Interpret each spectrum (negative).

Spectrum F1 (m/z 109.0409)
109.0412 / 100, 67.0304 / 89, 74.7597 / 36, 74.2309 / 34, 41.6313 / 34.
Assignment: The ion is C5H5N2O-. This scan alone may not settle the call. Eluted at 1083 s. Collision energy 77.

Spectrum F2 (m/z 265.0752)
59.0140 / 100 [C2H3O2-], 96.9602 / 33 [HO4S-], 55.2372 / 19, 50.7800 / 17, 76.1664 / 17, 76.1227 / 16.
Assignment: The ion is C10H17O6S-. This scan alone may not settle the call. (p = 0.91). Eluted at 1086 s. Collision energy 77.

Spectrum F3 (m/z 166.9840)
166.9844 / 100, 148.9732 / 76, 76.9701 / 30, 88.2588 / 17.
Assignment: Likely inorganic or metal-containing ion. (p = 0.80). Eluted at 1085 s. Collision energy 77.

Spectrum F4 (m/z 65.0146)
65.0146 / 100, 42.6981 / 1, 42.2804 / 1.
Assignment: Ion formula probably C3HN2-. This scan alone may not settle the call. Eluted at 1085 s. Collision energy 77.

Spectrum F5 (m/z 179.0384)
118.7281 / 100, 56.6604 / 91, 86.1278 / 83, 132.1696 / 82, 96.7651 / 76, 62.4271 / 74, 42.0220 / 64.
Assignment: Ion formula probably C6H11O4S-. This scan alone may not settle the call. Some main peaks are unassigned, so the spectrum may be mixed. Eluted at 1087 s. Collision energy 77.

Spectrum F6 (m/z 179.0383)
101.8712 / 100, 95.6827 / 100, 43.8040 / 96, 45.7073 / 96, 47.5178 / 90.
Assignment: Ion formula probably C6H11O4S-. This scan alone may not settle the call. Some main peaks are unassigned, so the spectrum may be mixed. Eluted at 1083 s. Collision energy 77.

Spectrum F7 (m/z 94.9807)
76.9702 / 100 [CHO2S-], 94.9806 / 33 [precursor], 68.0150 / 6, 83.0210 / 6, 44.0073 / 5.
Assignment: The ion is CH3O3S-. This scan alone may not settle the call. (p = 0.97). Eluted at 1083 s. Collision energy 77.
Possible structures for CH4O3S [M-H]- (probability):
- 26% Methanesulfonic acid, CS(=O)(=O)O
- 4% C=S(=O)(O)O
- 4% hydroperoxysulfanylmethanol, OCSOO
- 66% other

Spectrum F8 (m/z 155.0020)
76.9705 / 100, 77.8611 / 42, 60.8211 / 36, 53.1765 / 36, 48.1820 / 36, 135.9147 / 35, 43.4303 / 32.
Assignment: Ion formula probably C3H7O5S-. This scan alone may not settle the call. Eluted at 1085 s. Collision energy 77.

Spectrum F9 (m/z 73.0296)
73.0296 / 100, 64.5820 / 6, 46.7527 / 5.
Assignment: The ion is C3H5O2-. This scan alone may not settle the call. Eluted at 1086 s. Collision energy 77.

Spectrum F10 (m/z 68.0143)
68.0142 / 100 [precursor], 50.0037 / 55 [C3N-], 56.3731 / 9, 58.5884 / 8.
Assignment: C3H2NO-; most likely C3H3NO as [M-H]-. No structure assigned. This scan alone may not settle the call. (p = 0.86). Eluted at 1084 s. Collision energy 77.

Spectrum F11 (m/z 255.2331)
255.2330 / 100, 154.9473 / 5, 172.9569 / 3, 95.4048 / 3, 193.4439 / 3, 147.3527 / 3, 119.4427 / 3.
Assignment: C16H31O2-; most likely C16H32O2 as [M-H]-. No structure assigned. Eluted at 1084 s. Collision energy 77.

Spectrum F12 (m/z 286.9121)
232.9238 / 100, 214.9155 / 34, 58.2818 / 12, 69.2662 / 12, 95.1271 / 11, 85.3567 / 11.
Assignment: Likely inorganic or metal-containing ion. This scan alone may not settle the call. (p = 0.78). Eluted at 1083 s. Collision energy 77.

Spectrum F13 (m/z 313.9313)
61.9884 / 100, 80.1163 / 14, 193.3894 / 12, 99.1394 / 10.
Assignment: Likely inorganic or metal-containing ion. This scan alone may not settle the call. (p = 0.78). Eluted at 1087 s. Collision energy 77.

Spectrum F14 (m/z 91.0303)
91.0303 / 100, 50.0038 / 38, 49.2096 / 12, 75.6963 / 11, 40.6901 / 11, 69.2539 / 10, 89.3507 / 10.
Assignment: The ion is C5H3N2-. This scan alone may not settle the call. Eluted at 1086 s. Collision energy 77.

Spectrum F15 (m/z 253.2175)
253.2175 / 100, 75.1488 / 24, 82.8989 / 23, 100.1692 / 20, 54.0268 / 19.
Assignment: The ion is C16H29O2-. This scan alone may not settle the call. Eluted at 1085 s. Collision energy 77.

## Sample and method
Organism or sample type: Escherichia coli
Mass spectrometer: Thermo Orbitrap Exploris 240
Sample metadata: dose: 4x MIC; strain: clinical isolate; time: 2 h; material: bacterial cell pellet
Study: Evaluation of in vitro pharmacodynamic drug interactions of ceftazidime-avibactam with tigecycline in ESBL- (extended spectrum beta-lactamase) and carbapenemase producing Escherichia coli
